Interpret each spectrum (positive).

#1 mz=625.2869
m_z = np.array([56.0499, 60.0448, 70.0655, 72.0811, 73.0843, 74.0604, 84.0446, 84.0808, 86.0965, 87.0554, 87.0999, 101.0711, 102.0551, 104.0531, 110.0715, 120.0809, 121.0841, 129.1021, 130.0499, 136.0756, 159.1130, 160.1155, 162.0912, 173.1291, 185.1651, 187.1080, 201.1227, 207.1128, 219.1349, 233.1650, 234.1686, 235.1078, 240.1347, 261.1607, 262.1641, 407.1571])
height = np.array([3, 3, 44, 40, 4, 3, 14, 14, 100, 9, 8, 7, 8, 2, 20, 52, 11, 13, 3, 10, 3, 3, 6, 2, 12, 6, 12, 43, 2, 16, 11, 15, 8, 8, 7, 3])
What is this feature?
Formula candidates: C32H41N4O9+ 0.13. Small ions: 136.0756 C8H10NO+, 129.1021 C6H13N2O+, 120.0809 C8H10N+, 110.0715 C5H8N3+, 102.0551 C4H8NO2+, 101.0711 C4H9N2O+, 87.0554 C3H7N2O+, 86.0965 C5H12N+, 84.0808 C5H10N+, 84.0446 C4H6NO+, 72.0811 C4H10N+, 70.0655 C4H8N+. Commonly read as 120.0809 (phenylalanine immonium), 110.0715 (histidine immonium), 86.0965 (leucine or isoleucine immonium), though other structures fit. Observed at 162 s.

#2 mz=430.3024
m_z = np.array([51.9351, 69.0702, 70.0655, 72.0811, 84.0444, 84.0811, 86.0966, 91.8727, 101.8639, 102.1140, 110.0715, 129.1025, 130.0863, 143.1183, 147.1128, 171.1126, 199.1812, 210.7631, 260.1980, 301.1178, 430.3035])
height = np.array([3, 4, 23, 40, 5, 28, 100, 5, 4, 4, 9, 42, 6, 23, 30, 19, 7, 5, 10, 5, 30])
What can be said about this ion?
Tentatively CCC(C)C(N)C(=O)NC(C(=O)NC(C)C(=O)NC(CCCCN)C(=O)O)C(C)C or a related isomer (C20H39N5O5, [M+H]+). Observed at 90 s.
Peak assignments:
430.3035: C20H40N5O5+ (precursor)
260.1980: C12H26N3O3+
199.1812: C11H23N2O+
171.1126: C8H15N2O2+
147.1128: C6H15N2O2+
143.1183: C7H15N2O+
130.0863: C6H12NO2+
129.1025: C6H13N2O+
110.0715: C5H8N3+
86.0966: C5H12N+
84.0811: C5H10N+
84.0444: C4H6NO+
72.0811: C4H10N+
70.0655: C4H8N+
69.0702: C5H9+

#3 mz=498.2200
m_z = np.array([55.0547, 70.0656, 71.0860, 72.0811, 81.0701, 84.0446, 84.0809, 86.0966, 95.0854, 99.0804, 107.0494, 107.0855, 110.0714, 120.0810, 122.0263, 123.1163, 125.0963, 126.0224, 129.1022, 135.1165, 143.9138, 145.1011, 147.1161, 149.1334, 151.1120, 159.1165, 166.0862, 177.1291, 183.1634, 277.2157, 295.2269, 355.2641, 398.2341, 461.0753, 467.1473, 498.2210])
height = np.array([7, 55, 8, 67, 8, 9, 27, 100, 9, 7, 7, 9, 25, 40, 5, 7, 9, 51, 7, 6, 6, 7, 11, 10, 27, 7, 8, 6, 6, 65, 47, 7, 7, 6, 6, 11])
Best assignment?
Small ions: 159.1165 C12H15+, 151.1120 C10H15O+, 145.1011 C11H13+, 135.1165 C10H15+, 129.1022 C6H13N2O+, 125.0963 C8H13O+, 120.0810 C8H10N+, 110.0714 C5H8N3+, 107.0855 C8H11+, 107.0494 C7H7O+, 99.0804 C6H11O+, 95.0854 C7H11+, 86.0966 C5H12N+, 84.0809 C5H10N+, 84.0446 C4H6NO+, 81.0701 C6H9+, 72.0811 C4H10N+, 71.0860 C5H11+, 70.0656 C4H8N+, 55.0547 C4H7+. Commonly read as 120.0810 (phenylalanine immonium), 110.0714 (histidine immonium), 86.0966 (leucine or isoleucine immonium), though other structures fit. Observed at 235 s.

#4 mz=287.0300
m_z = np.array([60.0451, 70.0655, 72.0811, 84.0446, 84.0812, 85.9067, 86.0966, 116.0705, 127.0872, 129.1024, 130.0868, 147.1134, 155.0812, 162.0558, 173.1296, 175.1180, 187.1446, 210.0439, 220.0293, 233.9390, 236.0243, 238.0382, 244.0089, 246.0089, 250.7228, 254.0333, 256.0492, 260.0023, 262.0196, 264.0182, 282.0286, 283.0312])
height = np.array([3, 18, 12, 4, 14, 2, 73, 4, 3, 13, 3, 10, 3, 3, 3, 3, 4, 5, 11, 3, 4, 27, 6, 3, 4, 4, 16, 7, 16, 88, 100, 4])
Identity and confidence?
Small ions: 86.0966 C5H12N+, 84.0812 C5H10N+, 72.0811 C4H10N+, 70.0655 C4H8N+. Commonly read as 86.0966 (leucine or isoleucine immonium), 70.0655 (proline immonium), though other structures fit. Observed at 96 s.

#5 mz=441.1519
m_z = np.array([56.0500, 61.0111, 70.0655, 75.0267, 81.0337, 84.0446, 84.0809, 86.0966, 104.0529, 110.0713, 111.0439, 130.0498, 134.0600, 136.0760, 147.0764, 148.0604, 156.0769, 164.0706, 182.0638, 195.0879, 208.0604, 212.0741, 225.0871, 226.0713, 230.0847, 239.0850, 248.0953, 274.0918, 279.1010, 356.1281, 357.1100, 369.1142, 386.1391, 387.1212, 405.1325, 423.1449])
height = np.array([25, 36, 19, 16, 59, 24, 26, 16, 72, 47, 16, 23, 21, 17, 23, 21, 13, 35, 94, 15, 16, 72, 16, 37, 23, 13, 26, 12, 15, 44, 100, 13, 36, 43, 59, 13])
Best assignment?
Ion C16H29N2O10S+, likely [M+H]+ of C16H28N2O10S; structure open. Observed at 21 s.
Candidates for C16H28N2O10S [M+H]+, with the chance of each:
CSCCC(NCC(=O)C(O)C(O)C(O)CO)C(=O)NC(CCC(=O)O)C(=O)O (in silico): 19%
other: 81%
Peak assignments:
423.1449: C16H27N2O9S+
405.1325: C16H25N2O8S+
387.1212: C16H23N2O7S+
279.1010: C10H19N2O5S+
274.0918: C11H16NO7+
248.0953: C10H18NO4S+
239.0850: C11H15N2O2S+
230.0847: C10H16NO3S+
226.0713: C10H12NO5+
225.0871: C10H13N2O4+
212.0741: C10H14NO2S+
208.0604: C10H10NO4+
182.0638: C9H12NOS+
164.0706: C9H10NO2+
148.0604: C5H10NO4+
147.0764: C5H11N2O3+
136.0760: C8H10NO+
134.0600: C8H8NO+
130.0498: C5H8NO3+
111.0439: C6H7O2+
104.0529: C4H10NS+
86.0966: C5H12N+
84.0809: C5H10N+
84.0446: C4H6NO+
81.0337: C5H5O+
75.0267: C3H7S+
70.0655: C4H8N+
61.0111: C2H5S+
56.0500: C3H6N+

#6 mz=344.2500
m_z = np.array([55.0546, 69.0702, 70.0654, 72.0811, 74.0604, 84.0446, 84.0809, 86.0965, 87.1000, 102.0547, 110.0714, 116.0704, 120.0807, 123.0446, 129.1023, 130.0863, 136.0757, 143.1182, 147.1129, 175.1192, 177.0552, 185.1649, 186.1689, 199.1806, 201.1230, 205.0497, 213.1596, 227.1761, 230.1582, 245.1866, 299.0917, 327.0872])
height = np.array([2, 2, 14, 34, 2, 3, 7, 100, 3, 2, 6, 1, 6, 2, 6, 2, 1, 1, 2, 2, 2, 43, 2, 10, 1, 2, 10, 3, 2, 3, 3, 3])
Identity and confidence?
Small ions: 129.1023 C6H13N2O+, 120.0807 C8H10N+, 110.0714 C5H8N3+, 86.0965 C5H12N+, 84.0809 C5H10N+, 72.0811 C4H10N+, 70.0654 C4H8N+. Commonly read as 86.0965 (leucine or isoleucine immonium), though other structures fit. Observed at 165 s.

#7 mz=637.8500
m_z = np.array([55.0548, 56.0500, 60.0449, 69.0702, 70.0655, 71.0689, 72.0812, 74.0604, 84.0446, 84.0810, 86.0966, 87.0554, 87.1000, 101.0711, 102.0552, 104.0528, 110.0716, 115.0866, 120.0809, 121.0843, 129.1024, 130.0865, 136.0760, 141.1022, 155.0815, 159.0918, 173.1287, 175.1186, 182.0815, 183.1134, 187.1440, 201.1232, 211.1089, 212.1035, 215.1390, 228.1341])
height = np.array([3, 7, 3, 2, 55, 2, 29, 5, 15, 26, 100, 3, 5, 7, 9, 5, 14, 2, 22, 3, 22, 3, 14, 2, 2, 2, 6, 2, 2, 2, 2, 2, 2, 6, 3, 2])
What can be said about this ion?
Small ions: 173.1287 C8H17N2O2+, 136.0760 C8H10NO+, 129.1024 C6H13N2O+, 120.0809 C8H10N+, 110.0716 C5H8N3+, 102.0552 C4H8NO2+, 101.0711 C4H9N2O+, 86.0966 C5H12N+, 84.0810 C5H10N+, 84.0446 C4H6NO+, 74.0604 C3H8NO+, 72.0812 C4H10N+, 70.0655 C4H8N+, 56.0500 C3H6N+. Commonly read as 120.0809 (phenylalanine immonium), 86.0966 (leucine or isoleucine immonium), 84.0810 (lysine or pipecolate immonium), though other structures fit. Observed at 230 s.

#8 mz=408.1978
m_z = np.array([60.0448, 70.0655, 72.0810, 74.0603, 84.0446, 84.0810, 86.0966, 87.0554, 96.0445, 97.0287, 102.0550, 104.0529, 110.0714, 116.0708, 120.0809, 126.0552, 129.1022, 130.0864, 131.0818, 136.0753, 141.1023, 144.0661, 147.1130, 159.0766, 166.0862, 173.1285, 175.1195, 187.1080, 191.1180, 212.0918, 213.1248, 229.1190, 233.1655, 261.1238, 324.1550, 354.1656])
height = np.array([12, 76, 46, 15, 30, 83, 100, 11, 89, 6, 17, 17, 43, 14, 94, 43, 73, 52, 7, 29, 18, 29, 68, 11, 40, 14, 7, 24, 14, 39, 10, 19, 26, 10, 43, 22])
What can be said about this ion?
Ion C16H30N3O9+, likely [M+H]+ of C16H29N3O9; structure open. A better scan would help confirm this. Observed at 34 s.
Peak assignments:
354.1656: C16H24N3O6+
324.1550: C15H22N3O5+
261.1238: C14H17N2O3+
233.1655: C14H21N2O+
229.1190: C10H17N2O4+
212.0918: C10H14NO4+
191.1180: C11H15N2O+
187.1080: C8H15N2O3+
173.1285: C8H17N2O2+
166.0862: C9H12NO2+
159.0766: C6H11N2O3+
147.1130: C6H15N2O2+
144.0661: C6H10NO3+
141.1023: C7H13N2O+
136.0753: C8H10NO+
131.0818: C5H11N2O2+
130.0864: C6H12NO2+
129.1022: C6H13N2O+
126.0552: C6H8NO2+
120.0809: C8H10N+
116.0708: C5H10NO2+
110.0714: C5H8N3+
102.0550: C4H8NO2+
97.0287: C5H5O2+
96.0445: C5H6NO+
87.0554: C3H7N2O+
86.0966: C5H12N+
84.0810: C5H10N+
84.0446: C4H6NO+
74.0603: C3H8NO+
72.0810: C4H10N+
70.0655: C4H8N+
60.0448: C2H6NO+

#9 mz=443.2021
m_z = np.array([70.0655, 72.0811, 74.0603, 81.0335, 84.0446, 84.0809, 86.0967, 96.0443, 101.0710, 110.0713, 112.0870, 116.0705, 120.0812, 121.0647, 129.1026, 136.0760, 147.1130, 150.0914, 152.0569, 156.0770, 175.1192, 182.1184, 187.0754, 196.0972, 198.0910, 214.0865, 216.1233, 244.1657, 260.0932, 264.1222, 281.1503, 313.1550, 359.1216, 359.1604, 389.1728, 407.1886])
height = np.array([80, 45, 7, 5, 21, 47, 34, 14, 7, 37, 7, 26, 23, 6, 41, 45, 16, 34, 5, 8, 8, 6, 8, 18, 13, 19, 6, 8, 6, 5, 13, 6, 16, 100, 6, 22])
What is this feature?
Ion C20H31N2O9+, likely [M+H]+ of C20H30N2O9; structure open. A better scan would help confirm this. Observed at 33 s.
Peak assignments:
359.1604: C19H23N2O5+
359.1216: C15H21NO9+•
313.1550: C18H21N2O3+
281.1503: C14H21N2O4+
216.1233: C10H18NO4+
214.0865: C13H12NO2+
198.0910: C13H12NO+
196.0972: C10H14NO3+
187.0754: C12H11O2+
182.1184: C10H16NO2+
150.0914: C9H12NO+
147.1130: C6H15N2O2+
136.0760: C8H10NO+
129.1026: C6H13N2O+
121.0647: C8H9O+
120.0812: C8H10N+
116.0705: C5H10NO2+
101.0710: C4H9N2O+
96.0443: C5H6NO+
86.0967: C5H12N+
84.0809: C5H10N+
84.0446: C4H6NO+
81.0335: C5H5O+
74.0603: C3H8NO+
72.0811: C4H10N+
70.0655: C4H8N+

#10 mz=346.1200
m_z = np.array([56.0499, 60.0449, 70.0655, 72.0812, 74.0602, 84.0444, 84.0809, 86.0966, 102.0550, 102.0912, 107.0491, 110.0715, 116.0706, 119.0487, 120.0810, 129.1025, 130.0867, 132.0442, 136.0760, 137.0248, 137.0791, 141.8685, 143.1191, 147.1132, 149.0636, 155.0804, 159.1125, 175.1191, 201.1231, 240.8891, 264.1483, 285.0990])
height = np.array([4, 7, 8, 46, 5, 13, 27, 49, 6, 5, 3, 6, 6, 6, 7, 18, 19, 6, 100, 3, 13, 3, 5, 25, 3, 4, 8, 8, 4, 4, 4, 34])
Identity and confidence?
Formula candidates: C17H17FN3O4+ 0.09. Small ions: 147.1132 C6H15N2O2+, 136.0760 C8H10NO+, 130.0867 C6H12NO2+, 129.1025 C6H13N2O+, 120.0810 C8H10N+, 116.0706 C5H10NO2+, 110.0715 C5H8N3+, 102.0550 C4H8NO2+, 86.0966 C5H12N+, 84.0809 C5H10N+, 84.0444 C4H6NO+, 72.0812 C4H10N+, 70.0655 C4H8N+, 60.0449 C2H6NO+. Commonly read as 136.0760 (tyrosine immonium), 86.0966 (leucine or isoleucine immonium), 84.0809 (lysine or pipecolate immonium), though other structures fit. Observed at 55 s.

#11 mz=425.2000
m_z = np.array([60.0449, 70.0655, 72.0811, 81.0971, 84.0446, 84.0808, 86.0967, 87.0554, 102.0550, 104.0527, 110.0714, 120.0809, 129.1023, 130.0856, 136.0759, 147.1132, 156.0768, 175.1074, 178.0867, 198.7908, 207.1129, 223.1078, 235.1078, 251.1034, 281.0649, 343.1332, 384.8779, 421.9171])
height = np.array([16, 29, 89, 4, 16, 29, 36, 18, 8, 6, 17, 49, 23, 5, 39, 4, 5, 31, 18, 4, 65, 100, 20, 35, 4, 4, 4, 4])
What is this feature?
Ion C17H30N4NaO7+, likely [M+Na]+ of C17H30N4O7; structure open. Another ion of the same compound would help confirm this. Observed at 41 s.
Peak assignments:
251.1034: C12H15N2O4+
235.1078: C12H15N2O3+
223.1078: C11H15N2O3+
207.1129: C11H15N2O2+
178.0867: C10H12NO2+
175.1074: C7H15N2O3+
156.0768: C6H10N3O2+
147.1132: C6H15N2O2+
136.0759: C8H10NO+
130.0856: C6H12NO2+
129.1023: C6H13N2O+
120.0809: C8H10N+
110.0714: C5H8N3+
102.0550: C4H8NO2+
87.0554: C3H7N2O+
86.0967: C5H12N+
84.0808: C5H10N+
84.0446: C4H6NO+
72.0811: C4H10N+
70.0655: C4H8N+
60.0449: C2H6NO+

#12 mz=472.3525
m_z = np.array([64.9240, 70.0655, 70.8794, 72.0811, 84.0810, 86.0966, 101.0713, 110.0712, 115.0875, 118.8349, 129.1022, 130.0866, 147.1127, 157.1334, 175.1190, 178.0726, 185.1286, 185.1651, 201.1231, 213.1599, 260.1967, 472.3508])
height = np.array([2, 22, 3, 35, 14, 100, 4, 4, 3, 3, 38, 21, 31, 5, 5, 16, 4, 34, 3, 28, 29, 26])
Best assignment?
Formula candidates: C28H46N3O3+ 0.36. Small ions: 147.1127 C6H15N2O2+, 130.0866 C6H12NO2+, 129.1022 C6H13N2O+, 86.0966 C5H12N+, 84.0810 C5H10N+, 72.0811 C4H10N+, 70.0655 C4H8N+. Commonly read as 86.0966 (leucine or isoleucine immonium), 70.0655 (proline immonium), though other structures fit. Observed at 90 s.

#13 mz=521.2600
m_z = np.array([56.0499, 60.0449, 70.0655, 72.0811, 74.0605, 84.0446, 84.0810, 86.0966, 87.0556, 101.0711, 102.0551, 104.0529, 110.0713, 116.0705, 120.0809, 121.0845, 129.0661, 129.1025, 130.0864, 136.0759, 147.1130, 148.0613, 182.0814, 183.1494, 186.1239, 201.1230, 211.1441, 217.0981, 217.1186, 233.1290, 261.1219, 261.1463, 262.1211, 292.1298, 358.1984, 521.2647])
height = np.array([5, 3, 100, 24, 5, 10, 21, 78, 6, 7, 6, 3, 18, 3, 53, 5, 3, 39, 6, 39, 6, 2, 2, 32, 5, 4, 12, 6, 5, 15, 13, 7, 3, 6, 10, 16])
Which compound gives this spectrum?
Ion C25H37N4O8+, likely [M+H]+ of C25H36N4O8; structure open. Likely class: Polypeptides. A better scan would help confirm this. Observed at 142 s.
Candidates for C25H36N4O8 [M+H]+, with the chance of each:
CCC(C)C(NC(=O)C1CCCN1C(=O)C(N)Cc1ccc(O)cc1)C(=O)NC(CCC(=O)O)C(=O)O (in silico): 12%
CC(C)CC(NC(=O)C1CCCN1C(=O)C(N)Cc1ccc(O)cc1)C(=O)NC(CCC(=O)O)C(=O)O (in silico): 4%
other: 84%
Peak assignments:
521.2647: C25H37N4O8+ (precursor)
358.1984: C16H28N3O6+
292.1298: C14H18N3O4+
233.1290: C13H17N2O2+
217.1186: C9H17N2O4+
217.0981: C12H13N2O2+
211.1441: C11H19N2O2+
201.1230: C9H17N2O3+
186.1239: C8H16N3O2+
183.1494: C10H19N2O+
147.1130: C6H15N2O2+
136.0759: C8H10NO+
130.0864: C6H12NO2+
129.1025: C6H13N2O+
120.0809: C8H10N+
110.0713: C5H8N3+
102.0551: C4H8NO2+
101.0711: C4H9N2O+
87.0556: C3H7N2O+
86.0966: C5H12N+
84.0810: C5H10N+
84.0446: C4H6NO+
74.0605: C3H8NO+
72.0811: C4H10N+
70.0655: C4H8N+
56.0499: C3H6N+

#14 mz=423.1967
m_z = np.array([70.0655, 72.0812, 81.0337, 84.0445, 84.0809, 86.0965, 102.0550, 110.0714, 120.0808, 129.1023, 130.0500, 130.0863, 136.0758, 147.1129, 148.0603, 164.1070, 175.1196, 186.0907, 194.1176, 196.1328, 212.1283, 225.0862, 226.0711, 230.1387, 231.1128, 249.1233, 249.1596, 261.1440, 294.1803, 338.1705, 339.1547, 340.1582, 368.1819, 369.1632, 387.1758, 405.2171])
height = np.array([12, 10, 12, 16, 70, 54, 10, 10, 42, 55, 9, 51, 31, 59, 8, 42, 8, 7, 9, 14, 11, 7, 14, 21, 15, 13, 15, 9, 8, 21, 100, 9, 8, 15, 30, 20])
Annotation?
Tentative composition C17H31N2O10+. Observed at 24 s.
Candidates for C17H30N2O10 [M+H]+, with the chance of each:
N-Fructosyl isoleucylglutamate, CCC(C)C(NCC1(O)OCC(O)C(O)C1O)C(=O)NC(CCC(=O)O)C(=O)O: 7%
CC(C)CC(NCC(=O)C(O)C(O)C(O)CO)C(=O)NC(CCC(=O)O)C(=O)O (in silico): 3%
other: 90%
Peak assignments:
387.1758: C17H27N2O8+
339.1547: C16H23N2O6+
261.1440: C11H21N2O5+
249.1596: C14H21N2O2+
231.1128: C13H15N2O2+
230.1387: C11H20NO4+
226.0711: C10H12NO5+
212.1283: C11H18NO3+
196.1328: C11H18NO2+
194.1176: C11H16NO2+
186.0907: C12H12NO+
164.1070: C10H14NO+
148.0603: C5H10NO4+
147.1129: C6H15N2O2+
136.0758: C8H10NO+
130.0863: C6H12NO2+
130.0500: C5H8NO3+
129.1023: C6H13N2O+
120.0808: C8H10N+
102.0550: C4H8NO2+
86.0965: C5H12N+
84.0809: C5H10N+
84.0445: C4H6NO+
81.0337: C5H5O+
72.0812: C4H10N+
70.0655: C4H8N+

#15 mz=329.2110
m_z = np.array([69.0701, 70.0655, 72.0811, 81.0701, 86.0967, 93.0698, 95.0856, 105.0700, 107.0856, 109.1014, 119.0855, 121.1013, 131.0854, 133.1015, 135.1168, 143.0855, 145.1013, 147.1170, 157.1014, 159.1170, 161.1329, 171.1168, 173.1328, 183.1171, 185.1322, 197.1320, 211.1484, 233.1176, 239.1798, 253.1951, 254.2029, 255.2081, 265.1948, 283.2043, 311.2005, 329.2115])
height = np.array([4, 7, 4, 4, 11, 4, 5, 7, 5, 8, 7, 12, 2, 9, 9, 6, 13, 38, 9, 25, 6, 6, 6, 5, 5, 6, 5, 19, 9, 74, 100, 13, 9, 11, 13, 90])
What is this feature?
Neutral losses: H2O to 311.2005. Small ions: 173.1328 C13H17+, 171.1168 C13H15+, 161.1329 C12H17+, 159.1170 C12H15+, 157.1014 C12H13+, 147.1170 C11H15+, 145.1013 C11H13+, 143.0855 C11H11+, 135.1168 C10H15+, 133.1015 C10H13+, 121.1013 C9H13+, 119.0855 C9H11+, 109.1014 C8H13+, 107.0856 C8H11+, 105.0700 C8H9+, 95.0856 C7H11+, 86.0967 C5H12N+, 70.0655 C4H8N+. Observed at 212 s.

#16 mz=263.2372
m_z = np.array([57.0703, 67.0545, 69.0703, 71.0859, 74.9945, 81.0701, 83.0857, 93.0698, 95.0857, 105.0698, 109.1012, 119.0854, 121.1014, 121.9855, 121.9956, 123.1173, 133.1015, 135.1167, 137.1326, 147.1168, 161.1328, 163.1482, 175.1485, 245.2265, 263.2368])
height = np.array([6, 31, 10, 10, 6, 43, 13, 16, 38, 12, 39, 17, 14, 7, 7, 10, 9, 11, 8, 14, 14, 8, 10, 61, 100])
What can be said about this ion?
Ion formula C18H31O+; adduct and structure open. Likely class: Fatty Acyls. Observed at 4 s.
Peak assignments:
263.2368: C18H31O+ (precursor)
245.2265: C18H29+
175.1485: C13H19+
163.1482: C12H19+
161.1328: C12H17+
147.1168: C11H15+
137.1326: C10H17+
135.1167: C10H15+
133.1015: C10H13+
123.1173: C9H15+
121.1014: C9H13+
119.0854: C9H11+
109.1012: C8H13+
105.0698: C8H9+
95.0857: C7H11+
93.0698: C7H9+
83.0857: C6H11+
81.0701: C6H9+
71.0859: C5H11+
69.0703: C5H9+
67.0545: C5H7+
57.0703: C4H9+

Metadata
Source: Mus musculus
MS platform: Q Exactive
Extract: methanol-water (1:1)
Method: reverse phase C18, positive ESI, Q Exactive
Material: caecum
Data set: ABX 3D Mouse Plates 1-16
Accession: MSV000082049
